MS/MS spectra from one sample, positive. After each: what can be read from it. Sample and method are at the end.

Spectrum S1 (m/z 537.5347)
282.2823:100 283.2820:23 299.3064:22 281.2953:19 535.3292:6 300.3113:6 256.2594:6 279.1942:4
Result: Composition C34H69N2O2+; not identified further. A better scan would help confirm this. Some main peaks are unassigned, so the spectrum may be mixed. Elutes at 9.5 min.

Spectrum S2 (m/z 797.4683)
423.3622:100[C30H47O+] 441.3728:71[C30H49O2+] 141.0184:43[C6H5O4+] 424.3657:30 203.1799:25[C15H23+] 442.3756:23 163.0604:19[C6H11O5+] 217.1952:17[C16H25+] 159.0295:14[C6H7O5+] 405.3520:14[C30H45+] 247.2065:12[C17H27O+] 221.1900:12[C15H25O+] 177.1642:11[C13H21+] 189.1646:11[C14H21+]
Result: Tentatively Soyasaponin III, CC1(C)CC(O)C2(C)CCC3(C)C(=CCC4C5(C)CCC(OC6OC(C(=O)O)C(O)C(O)C6OC6OC(CO)C(O)C(O)C6O)C(C)(CO)C5CCC43C)C2C1 or a related isomer (C42H68O14, [M+H]+). Class: Prenol lipids. Confidence 0.69. Elutes at 5.8 min.
Structure candidates for C42H68O14 [M+H]+, most likely first: Soyasaponin III, CC1(C)CC(O)C2(C)CCC3(C)C(=CCC4C5(C)CCC(OC6OC(C(=O)O)C(O)C(O)C6OC6OC(CO)C(O)C(O)C6O)C(C)(CO)C5CCC43C)C2C1 (69%); CC1(C)CC2C3=CCC4C5(C)CCC(OC6OC(C(=O)O)C(O)C(O)C6OC6OC(CO)C(O)C(O)C6O)C(C)(CO)C5CCC4(C)C3(C)CCC2(C)CC1O (7%); none of these (24%)

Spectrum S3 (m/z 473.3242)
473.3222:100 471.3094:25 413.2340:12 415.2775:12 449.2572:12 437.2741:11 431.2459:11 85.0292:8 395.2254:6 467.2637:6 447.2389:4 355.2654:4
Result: Composition C27H46NaO5+; not identified further. A better scan would help confirm this. Elutes at 6.5 min.

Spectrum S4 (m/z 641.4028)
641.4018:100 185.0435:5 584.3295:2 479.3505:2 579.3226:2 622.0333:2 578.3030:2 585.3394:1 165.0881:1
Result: C36H58NaO8+; most likely C36H58O8 as [M+Na]+. No structure assigned. Elutes at 6.7 min.

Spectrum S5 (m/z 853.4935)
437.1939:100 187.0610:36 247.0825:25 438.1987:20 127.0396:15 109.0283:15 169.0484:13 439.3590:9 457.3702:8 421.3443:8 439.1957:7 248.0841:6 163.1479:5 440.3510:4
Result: C45H73O15+; most likely C45H72O15 as [M+H]+. No structure assigned. Elutes at 6.2 min.

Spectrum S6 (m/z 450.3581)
450.3593:100[C27H48NO4+ (precursor)] 282.2784:37 81.0705:27[C6H9+] 85.0287:22[C4H5O2+] 137.1331:19[C10H17+] 109.1006:18[C8H13+] 144.1015:13[C7H14NO2+] 123.1165:10[C9H15+] 69.0714:9 135.1155:9 121.1026:8 95.0867:6[C7H11+] 93.0680:6 283.2862:5
Result: Best ion formula, uncertain: C27H48NO4+. Confidence 0.59. Elutes at 6.9 min.

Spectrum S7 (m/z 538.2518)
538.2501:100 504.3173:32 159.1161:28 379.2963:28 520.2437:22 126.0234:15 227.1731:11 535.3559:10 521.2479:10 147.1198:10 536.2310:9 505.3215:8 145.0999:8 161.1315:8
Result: Best ion formula, uncertain: C30H34F2N3O4+. A better scan would help confirm this. Elutes at 5.5 min.

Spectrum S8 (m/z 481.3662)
481.3643:100[C30H50NaO3+ (precursor)] 95.0863:33[C7H11+] 203.1777:31 423.3644:29 161.1322:28[C12H17+] 135.1172:26[C10H15+] 215.1798:23[C16H23+] 229.1958:21[C17H25+] 175.1490:21[C13H19+] 177.1648:20[C13H21+] 163.1477:19[C12H19+] 217.1961:19[C16H25+] 119.0872:16 121.1031:16
Result: C30H50NaO3+; most likely C30H50O3 as [M+Na]+. No structure assigned. Confidence 0.84. Elutes at 7.6 min.

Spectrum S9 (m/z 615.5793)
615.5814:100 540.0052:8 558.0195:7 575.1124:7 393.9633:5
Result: Composition C38H76N2NaO2+; not identified further. This ion alone may not settle the call. Elutes at 9.3 min.

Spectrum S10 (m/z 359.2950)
135.1177:100[C10H15+] 149.1332:91[C11H17+] 121.1018:78[C9H13+] 109.1013:62[C8H13+] 95.0868:55 107.0857:49[C8H11+] 163.1493:37[C12H19+] 81.0710:35 359.2950:32[C24H39O2+ (precursor)] 133.1016:31[C10H13+] 147.1178:30[C11H15+] 189.1642:28[C14H21+] 161.1326:24[C12H17+] 93.0711:23
Result: [M+H-H2O]+ of C24H40O3; best candidate, uncertain: Lithocholic acid, CC(CCC(=O)O)C1CCC2C3CCC4CC(O)CCC4(C)C3CCC12C. Class: Steroids and steroid derivatives. Confidence 0.60. Elutes at 7.3 min.
Structure candidates for C24H40O3 [M+H-H2O]+, most likely first: Lithocholic acid, CC(CCC(=O)O)C1CCC2C3CCC4CC(O)CCC4(C)C3CCC12C (60%); CC(CCC(=O)O)C1CCC2C3CCC4CCCC(O)C4(C)C3CCC12C (4%); 7alpha-Hydroxy-5beta-cholan-24-oic Acid, CC(CCC(=O)O)C1CCC2C3C(O)CC4CCCCC4(C)C3CCC12C (3%); none of these (33%)

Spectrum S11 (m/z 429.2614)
429.2611:100[C24H38NaO5+ (precursor)] 355.2631:33[C24H35O2+ (loss of H3NaO3)] 356.2675:10 373.2736:8 427.2160:5 371.2582:4[C24H35O3+ (loss of H3NaO2)] 147.1163:4[C11H15+] 247.1700:3[C16H23O2+] 161.1328:3[C12H17+] 213.1643:3[C16H21+] 159.1174:3[C12H15+] 245.1546:3[C16H21O2+] 411.2200:3 374.2758:3
Result: Tentatively 3-Dehydrocholic acid, CC(CCC(=O)O)C1CCC2C3C(O)CC4CC(=O)CCC4(C)C3CC(O)C12C or a related isomer (C24H38O5, [M+Na]+). Class: Steroids and steroid derivatives. Confidence 0.64. Elutes at 5.6 min.
Structure candidates for C24H38O5 [M+Na]+, most likely first: 3-Dehydrocholic acid, CC(CCC(=O)O)C1CCC2C3C(O)CC4CC(=O)CCC4(C)C3CC(O)C12C (40%); CC(CCC(=O)O)C1CCC2C3CCC4CC(O)CC(=O)C4(C)C3CC(O)C12C (4%); CC(CCC(=O)O)C1CC(O)C2=C3CCC4CC(O)CCC4(C)C3CC(O)C21C (3%); none of these (53%)

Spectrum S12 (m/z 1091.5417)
1091.5380:100[C54H84NaO21+ (precursor)] 507.1313:16[C18H28NaO15+] 145.0481:4[C4H10NaO4+] 423.3597:4[C28H48NaO+] 578.3483:4 127.0391:3[C6H7O3+] 594.3078:3 129.0552:3[C6H9O3+] 963.4753:3 579.3667:2 708.8093:1 147.0667:1 502.3134:1 600.3176:1
Result: Likely Soyasaponin bg, CC1=C(O)C(=O)CC(OC2CC(C)(C)CC3C4=CCC5C6(C)CCC(OC7OC(C(=O)O)C(O)C(O)C7OC7OC(CO)C(O)C(O)C7OC7OC(C)C(O)C(O)C7O)C(C)(CO)C6CCC5(C)C4(C)CCC23C)O1 or a close isomer (C54H84O21, [M+Na]+). Class: Prenol lipids. A better scan would help confirm this. Confidence 0.75. Elutes at 6.0 min.
Structure candidates for C54H84O21 [M+Na]+, most likely first: Soyasaponin bg, CC1=C(O)C(=O)CC(OC2CC(C)(C)CC3C4=CCC5C6(C)CCC(OC7OC(C(=O)O)C(O)C(O)C7OC7OC(CO)C(O)C(O)C7OC7OC(C)C(O)C(O)C7O)C(C)(CO)C6CCC5(C)C4(C)CCC23C)O1 (75%); none of these (25%)

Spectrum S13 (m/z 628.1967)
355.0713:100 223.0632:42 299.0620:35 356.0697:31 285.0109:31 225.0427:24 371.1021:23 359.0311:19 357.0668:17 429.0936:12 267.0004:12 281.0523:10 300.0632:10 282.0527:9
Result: Unassigned. Elutes at 9.2 min.

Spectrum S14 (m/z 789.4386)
789.4423:100[C41H66NaO13+ (precursor)] 331.0633:27[C11H16NaO10+] 357.2755:8 481.3695:6[C32H49O3+] 332.0659:5 313.0574:5 239.0536:4[C9H12NaO6+] 358.2820:4 396.2173:2 356.2852:2 539.2177:2 383.2476:2 296.2501:2
Result: Likely Soyasaponin IV, CC1(C)CC(O)C2(C)CCC3(C)C(=CCC4C5(C)CCC(OC6OC(C(=O)O)C(O)C(O)C6OC6OCC(O)C(O)C6O)C(C)(CO)C5CCC43C)C2C1 or a close isomer (C41H66O13, [M+Na]+). Confidence 0.76. Elutes at 5.9 min.
Structure candidates for C41H66O13 [M+Na]+, most likely first: Soyasaponin IV, CC1(C)CC(O)C2(C)CCC3(C)C(=CCC4C5(C)CCC(OC6OC(C(=O)O)C(O)C(O)C6OC6OCC(O)C(O)C6O)C(C)(CO)C5CCC43C)C2C1 (22%); none of these (78%)

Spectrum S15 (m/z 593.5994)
310.3115:100[C20H40NO+] 327.3365:26[C20H43N2O+] 311.3160:20 309.3275:15[C20H41N2+] 328.3424:4 593.5989:4[C38H77N2O2+ (precursor)] 282.2799:3
Result: Likely CCCCCCCCCCCCCCCCCC(=O)NCCNC(=O)CCCCCCCCCCCCCCCCC or a close isomer (C38H76N2O2, [M+H]+). Class: Fatty Acyls. Confidence 0.75. Elutes at 9.5 min.
Structure candidates for C38H76N2O2 [M+H]+, most likely first: CCCCCCCCCCCCCCCCCC(=O)NCCNC(=O)CCCCCCCCCCCCCCCCC (75%); none of these (25%)

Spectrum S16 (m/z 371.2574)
371.2575:100[C24H35O3+ (precursor)] 235.1693:94[C15H23O2+] 175.1106:31 353.2490:29[C24H33O2+ (loss of H2O)] 135.1167:27[C10H15+] 217.1605:27 161.0960:24[C11H13O+] 175.1487:21[C13H19+] 149.0959:21[C10H13O+] 199.1482:19[C15H19+] 236.1723:17 121.1019:15[C9H13+] 119.0862:13[C9H11+] 107.0857:13[C8H11+]
Result: [M+H]+ of C24H34O3, probably 3-oxochola-4,6-dien-24-oate, CC(CCC(=O)O)C1CCC2C3C=CC4=CC(=O)CCC4(C)C3CCC12C. Class: Steroids and steroid derivatives. Confidence 0.85. Elutes at 6.8 min.
Structure candidates for C24H34O3 [M+H]+, most likely first: 3-oxochola-4,6-dien-24-oate, CC(CCC(=O)O)C1CCC2C3C=CC4=CC(=O)CCC4(C)C3CCC12C (85%); C=CCC1CC2=CC(=O)CCC2(C)C2CCC3(C)C(CC(=O)O)CCC3C12 (3%); none of these (12%)

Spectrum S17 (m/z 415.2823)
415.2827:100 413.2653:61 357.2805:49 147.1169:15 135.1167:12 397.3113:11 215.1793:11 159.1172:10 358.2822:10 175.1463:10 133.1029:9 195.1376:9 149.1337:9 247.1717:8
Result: Composition C24H40NaO4+; not identified further. Possibly formed in the source. Elutes at 6.4 min.

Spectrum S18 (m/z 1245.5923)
169.0496:100[C8H9O4+] 331.1024:49[C14H19O9+] 109.0290:34[C6H5O2+] 271.0804:17 421.3475:13[C30H45O+] 439.3563:11 211.0597:11[C10H11O5+] 457.3698:10 127.0394:8[C6H7O3+] 170.0528:7 332.1046:7 440.3600:5 422.3517:5 139.0386:4[C7H7O3+]
Result: Tentatively Soyasaponin Ah, CC(=O)OCC1OC(OC2C(O)COC(OC3C(O)C(C)(C)CC4C5=CCC6C7(C)CCC(OC8OC(C(=O)O)C(O)C(O)C8OC8OCC(O)C(O)C8O)C(C)(CO)C7CCC6(C)C5(C)CCC43C)C2O)C(OC(C)=O)C(OC(C)=O)C1OC(C)=O or a related isomer (C60H92O27, [M+H]+). Class: Prenol lipids. Confidence 0.69. Elutes at 5.5 min.
Structure candidates for C60H92O27 [M+H]+, most likely first: Soyasaponin Ah, CC(=O)OCC1OC(OC2C(O)COC(OC3C(O)C(C)(C)CC4C5=CCC6C7(C)CCC(OC8OC(C(=O)O)C(O)C(O)C8OC8OCC(O)C(O)C8O)C(C)(CO)C7CCC6(C)C5(C)CCC43C)C2O)C(OC(C)=O)C(OC(C)=O)C1OC(C)=O (69%); none of these (31%)

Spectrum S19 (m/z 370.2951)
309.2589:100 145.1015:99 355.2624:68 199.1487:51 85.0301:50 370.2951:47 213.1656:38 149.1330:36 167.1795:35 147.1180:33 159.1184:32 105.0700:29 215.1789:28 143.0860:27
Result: Best ion formula, uncertain: C21H40NO4+. Elutes at 6.0 min.

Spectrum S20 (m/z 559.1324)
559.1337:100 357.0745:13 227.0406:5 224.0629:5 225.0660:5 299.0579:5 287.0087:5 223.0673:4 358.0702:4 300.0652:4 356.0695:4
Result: Likely siloxane background ion. A better scan would help confirm this. Confidence 0.93. Elutes at 8.7 min.

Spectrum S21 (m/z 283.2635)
93.0706:100[C7H9+] 135.1171:94[C10H15+] 95.0869:86 121.1014:66[C9H13+] 83.0864:63[C6H11+] 81.0711:63 149.1328:60[C11H17+] 107.0856:55[C8H11+] 97.0648:48[C6H9O+] 97.1014:47[C7H13+] 111.0811:38[C7H11O+] 109.1016:30[C8H13+] 69.0711:27 163.1487:27
Result: C18H35O2+; most likely C18H34O2 as [M+H]+. No structure assigned. Class: Fatty Acyls. Confidence 0.86. Elutes at 7.5 min.

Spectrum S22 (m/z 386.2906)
386.2903:100[C21H40NO5+ (precursor)] 95.0860:71[C7H11+] 109.1018:62[C8H13+] 183.1744:40[C12H23O+] 165.1640:36[C12H21+] 123.1170:19[C9H15+] 144.1026:18[C7H14NO2+] 81.0713:16 83.0863:11[C6H11+] 97.1011:9[C7H13+] 85.0298:8 110.1047:6 96.0886:5 184.1772:5
Result: C21H40NO5+; most likely C21H39NO5 as [M+H]+. No structure assigned. Confidence 0.85. Elutes at 5.7 min.

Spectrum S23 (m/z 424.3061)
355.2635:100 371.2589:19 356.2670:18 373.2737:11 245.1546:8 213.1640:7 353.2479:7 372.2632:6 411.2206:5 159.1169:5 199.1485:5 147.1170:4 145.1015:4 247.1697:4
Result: Best ion formula, uncertain: C24H42NO5+. Elutes at 5.6 min.

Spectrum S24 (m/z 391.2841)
355.2625:100 337.2527:64[C24H33O+ (loss of 3 H2O)] 199.1482:36[C15H19+] 159.1169:34[C12H15+] 319.2411:33 213.1645:30[C16H21+] 173.1324:26[C13H17+] 145.1011:25[C11H13+] 147.1163:22[C11H15+] 356.2674:21 119.0861:19[C9H11+] 131.0853:19[C10H11+] 161.1327:18[C12H17+] 121.1021:18[C9H13+]
Result: Composition C24H39O4+; not identified further. Class: Steroids and steroid derivatives. Possibly formed in the source. Confidence 1.00. Elutes at 6.0 min.

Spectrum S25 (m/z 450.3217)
414.2996:100 339.2681:94[C24H35O+] 321.2578:52[C24H33+] 161.1326:45[C12H17+] 415.3039:44 215.1797:40[C16H23+] 147.1163:36[C11H15+] 201.1650:35[C15H21+] 135.1170:29[C10H15+] 121.1018:29[C9H13+] 211.1483:27[C16H19+] 177.1263:26 188.1429:26[C13H18N+] 158.0811:25[C7H12NO3+]
Result: Composition C26H44NO5+; not identified further. Class: Steroids and steroid derivatives. Confidence 1.00. Elutes at 5.8 min.

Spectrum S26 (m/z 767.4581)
423.3622:100[C30H47O+] 441.3733:83[C30H49O2+] 141.0187:35[C6H5O4+] 424.3652:33 203.1795:28[C15H23+] 442.3754:24 217.1945:21[C16H25+] 233.1897:15[C16H25O+] 207.1759:14 215.1797:14[C16H23+] 177.1644:14[C13H21+] 247.2061:14[C17H27O+] 405.3541:13 221.1898:13[C15H25O+]
Result: Likely Soyasaponin IV, CC1(C)CC(O)C2(C)CCC3(C)C(=CCC4C5(C)CCC(OC6OC(C(=O)O)C(O)C(O)C6OC6OCC(O)C(O)C6O)C(C)(CO)C5CCC43C)C2C1 or a close isomer (C41H66O13, [M+H]+). Confidence 0.85. Elutes at 5.9 min.
Structure candidates for C41H66O13 [M+H]+, most likely first: Soyasaponin IV, CC1(C)CC(O)C2(C)CCC3(C)C(=CCC4C5(C)CCC(OC6OC(C(=O)O)C(O)C(O)C6OC6OCC(O)C(O)C6O)C(C)(CO)C5CCC43C)C2C1 (31%); CC1(C)CC(O)C2(C)CCC3(C)C(=CCC4C5(C)CCC(OC6OC(C(=O)O)C(O)C(O)C6OC6OC(CO)C(O)C6O)C(C)(CO)C5CCC43C)C2C1 (5%); none of these (64%)

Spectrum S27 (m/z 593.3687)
399.3264:100[C27H43O2+] 381.3162:96[C27H41O+] 417.3365:52[C27H45O3+] 382.3182:35 400.3299:29 215.1443:21[C15H19O+] 227.1414:20 255.1739:15[C18H23O+] 175.1097:15 363.3040:15 145.1013:14[C11H13+] 241.1597:14[C17H21O+] 269.1918:13 173.0965:13[C12H13O+]
Result: C33H53O9+; most likely C33H52O9 as [M+H]+. No structure assigned. Confidence 0.74. Elutes at 6.3 min.

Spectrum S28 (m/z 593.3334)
180.1021:100[C10H14NO2+] 303.1704:57[C17H23N2O3+] 181.1053:12 343.1653:10[C19H23N2O4+] 304.1738:10 344.1729:9 468.2502:8[C26H34N3O5+] 124.0754:7[C7H10NO+]
Result: [M+H]+ of C33H44N4O6; best candidate, uncertain: Urobilinogen, CCC1=C(C)C(Cc2[nH]c(Cc3[nH]c(CC4NC(=O)C(C)=C4CC)c(C)c3CCC(=O)O)c(CCC(=O)O)c2C)NC1=O. Class: Tetrapyrroles and derivatives. Confidence 0.65. Elutes at 5.8 min.
Structure candidates for C33H44N4O6 [M+H]+, most likely first: Urobilinogen, CCC1=C(C)C(Cc2[nH]c(Cc3[nH]c(CC4NC(=O)C(C)=C4CC)c(C)c3CCC(=O)O)c(CCC(=O)O)c2C)NC1=O (65%); CCC1=C(C)C(Cc2[nH]c(Cc3[nH]c(CC4NC(=O)C(CC)=C4C)c(C)c3CCC(=O)O)c(CCC(=O)O)c2C)NC1=O (6%); none of these (29%)

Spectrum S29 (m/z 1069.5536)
423.3625:100[C30H47O+] 424.3663:32 145.0497:26[C6H9O4+] 405.3508:23 567.4055:12 217.1961:8[C16H25+] 127.0387:8[C6H7O3+] 141.0184:8[C6H5O4+] 599.3964:7[C36H55O7+] 441.3728:7[C30H49O2+] 406.3575:7 581.3876:6 147.0656:6[C6H11O4+] 203.1792:6[C15H23+]
Result: Likely Soyasaponin bg, CC1=C(O)C(=O)CC(OC2CC(C)(C)CC3C4=CCC5C6(C)CCC(OC7OC(C(=O)O)C(O)C(O)C7OC7OC(CO)C(O)C(O)C7OC7OC(C)C(O)C(O)C7O)C(C)(CO)C6CCC5(C)C4(C)CCC23C)O1 or a close isomer (C54H84O21, [M+H]+). Confidence 0.72. Elutes at 5.9 min.
Structure candidates for C54H84O21 [M+H]+, most likely first: Soyasaponin bg, CC1=C(O)C(=O)CC(OC2CC(C)(C)CC3C4=CCC5C6(C)CCC(OC7OC(C(=O)O)C(O)C(O)C7OC7OC(CO)C(O)C(O)C7OC7OC(C)C(O)C(O)C7O)C(C)(CO)C6CCC5(C)C4(C)CCC23C)O1 (72%); none of these (28%)

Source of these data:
Organism: Acinonyx jubatus
MS platform: maXis
Treatment: diet change to new meat diet
Time: Pre-transition
Method: C18 positive ESI maXis
Health: healthy
Material: feces
Data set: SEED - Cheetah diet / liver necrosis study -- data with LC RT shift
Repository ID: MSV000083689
